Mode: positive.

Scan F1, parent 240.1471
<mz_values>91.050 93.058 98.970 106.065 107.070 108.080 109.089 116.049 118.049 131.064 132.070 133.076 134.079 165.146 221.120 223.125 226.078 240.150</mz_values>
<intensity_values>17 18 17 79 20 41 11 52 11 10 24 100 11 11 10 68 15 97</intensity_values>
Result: Ditolylguanidine, Cc1ccccc1N=C(N)Nc1ccccc1C; C15H17N3, [M+H]+. No standard was run. A better scan would help confirm this. Confidence 0.93. RT = 3.4 min.
Candidates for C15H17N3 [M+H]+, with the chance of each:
  Ditolylguanidine, Cc1ccccc1N=C(N)Nc1ccccc1C: 0.93
  something else: 0.07
Peaks:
  106.065 = C7H8N+ (piece *Nc1ccccc1C)
  108.080 = C7H10N+ (piece *Nc1ccccc1C)
  116.049 = C8H6N+ loss of C7H12N2
  133.076 = C8H9N2+ (piece *C(N)=Nc1ccccc1C)
  223.125 = C15H15N2+ loss of NH3
  240.150 = C15H18N3+ precursor

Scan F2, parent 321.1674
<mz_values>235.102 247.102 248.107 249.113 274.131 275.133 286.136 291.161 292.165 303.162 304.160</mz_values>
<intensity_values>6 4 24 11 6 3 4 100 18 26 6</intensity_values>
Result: Likely metal adduct ion. Confidence 0.63. RT = 3.5 min

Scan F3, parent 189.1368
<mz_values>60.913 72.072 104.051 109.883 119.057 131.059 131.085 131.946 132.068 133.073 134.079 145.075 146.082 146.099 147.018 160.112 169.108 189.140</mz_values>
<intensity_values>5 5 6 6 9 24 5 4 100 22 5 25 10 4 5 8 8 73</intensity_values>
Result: C12H17N2+; most likely C12H16N2 as [M+H]+. No structure assigned. A better scan would help confirm this. Confidence 0.93. RT = 3.4 min.
Candidates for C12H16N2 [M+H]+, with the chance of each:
  2-pentyl-1H-benzimidazole, CCCCCc1nc2ccccc2[nH]1: 0.27
  2-(3-methylbutyl)-1H-benzimidazole, CC(C)CCc1nc2ccccc2[nH]1: 0.05
  something else: 0.68
Peaks:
  104.051 = C7H6N+ loss of C5H11N
  131.059 = C8H7N2+ loss of C4H10
  131.085 = C10H11+ loss of C2H6N2
  145.075 = C9H9N2+ loss of C3H8
  160.112 = C11H14N+ loss of CH3N
  189.140 = C12H17N2+ precursor

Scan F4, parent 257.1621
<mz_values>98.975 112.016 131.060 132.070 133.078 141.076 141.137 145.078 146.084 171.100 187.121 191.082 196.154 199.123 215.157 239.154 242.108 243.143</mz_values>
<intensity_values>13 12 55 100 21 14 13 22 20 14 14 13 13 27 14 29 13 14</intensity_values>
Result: C16H21N2O+; most likely C16H20N2O as [M+H]+. No structure assigned. A better scan would help confirm this. Confidence 0.92. RT = 3.4 min.
Peaks:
  131.060 = C8H7N2+ loss of C8H14O
  133.078 = C8H9N2+ loss of C8H12O
  141.137 = C8H17N2+ loss of C8H4O
  199.123 = C13H15N2+ loss of C3H6O
  239.154 = C16H19N2+ loss of H2O

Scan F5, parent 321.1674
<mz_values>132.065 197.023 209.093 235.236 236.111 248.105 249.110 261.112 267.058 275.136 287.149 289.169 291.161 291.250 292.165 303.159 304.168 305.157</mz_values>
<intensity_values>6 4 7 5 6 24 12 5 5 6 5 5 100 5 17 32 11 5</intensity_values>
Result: Likely metal adduct ion. Confidence 0.63. RT = 3.5 min

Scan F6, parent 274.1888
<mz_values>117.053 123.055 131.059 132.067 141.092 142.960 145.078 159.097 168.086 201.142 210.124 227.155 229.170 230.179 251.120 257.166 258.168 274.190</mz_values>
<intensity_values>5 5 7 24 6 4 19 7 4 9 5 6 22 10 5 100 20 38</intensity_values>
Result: Ion formula probably C16H24N3O+. Confidence 0.58. RT = 3.3 min.
Candidates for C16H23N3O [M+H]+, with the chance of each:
  NC(=O)CCCCCCCCc1nc2ccccc2[nH]1 (in silico): 0.16
  something else: 0.84
Peaks:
  123.055 = C6H7N2O+ loss of C10H17N
  131.059 = C8H7N2+ loss of C8H17NO
  145.078 = C9H9N2+ loss of C7H15NO
  227.155 = C15H19N2+ loss of CH5NO
  229.170 = C15H21N2+ loss of CH3NO
  257.166 = C16H21N2O+ loss of NH3
  274.190 = C16H24N3O+ precursor

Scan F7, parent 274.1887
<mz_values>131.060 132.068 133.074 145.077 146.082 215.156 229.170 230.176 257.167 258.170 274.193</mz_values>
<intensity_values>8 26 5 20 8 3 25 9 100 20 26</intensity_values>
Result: Ion formula probably C16H24N3O+. Confidence 0.58. RT = 3.3 min.
Candidates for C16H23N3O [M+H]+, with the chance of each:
  NC(=O)CCCCCCCCc1nc2ccccc2[nH]1 (in silico): 0.16
  something else: 0.84
Peaks:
  131.060 = C8H7N2+ loss of C8H17NO
  145.077 = C9H9N2+ loss of C7H15NO
  229.170 = C15H21N2+ loss of CH3NO
  257.167 = C16H21N2O+ loss of NH3
  274.193 = C16H24N3O+ precursor

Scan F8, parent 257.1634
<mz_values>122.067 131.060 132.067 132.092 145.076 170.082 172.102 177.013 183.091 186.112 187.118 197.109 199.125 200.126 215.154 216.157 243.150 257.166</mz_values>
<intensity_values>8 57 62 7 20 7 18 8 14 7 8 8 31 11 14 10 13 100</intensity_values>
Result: Ion formula probably C16H21N2O+. Confidence 0.59. RT = 3.4 min.
Candidates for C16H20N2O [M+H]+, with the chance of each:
  4-(2-cyclopentyl-3H-benzimidazol-5-yl)butan-2-one, CC(=O)CCc1ccc2nc(C3CCCC3)[nH]c2c1: 0.11
  something else: 0.89
Peaks:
  131.060 = C8H7N2+ loss of C8H14O
  145.076 = C9H9N2+ loss of C7H12O
  183.091 = C12H11N2+ loss of C4H10O
  197.109 = C13H13N2+ loss of C3H8O
  199.125 = C13H15N2+ loss of C3H6O
  215.154 = C14H19N2+ loss of C2H2O
  243.150 = C15H19N2O+ loss of CH2
  257.166 = C16H21N2O+ precursor

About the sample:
Mass spectrometer: impact
Study design: Marine sea surface water and sea spray aerosol samples were collected over a period of weeks in a mesocosm-type study (CAICE). Surface water was extracted on C18 or carbon (CARB) solid-phase filters and compared with aerosol samples by LC-MS.
Material: sea surface water
Extract: C18 solid-phase filter
Method: injection 20 uL
Project: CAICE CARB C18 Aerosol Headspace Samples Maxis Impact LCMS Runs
Tags: CAICE
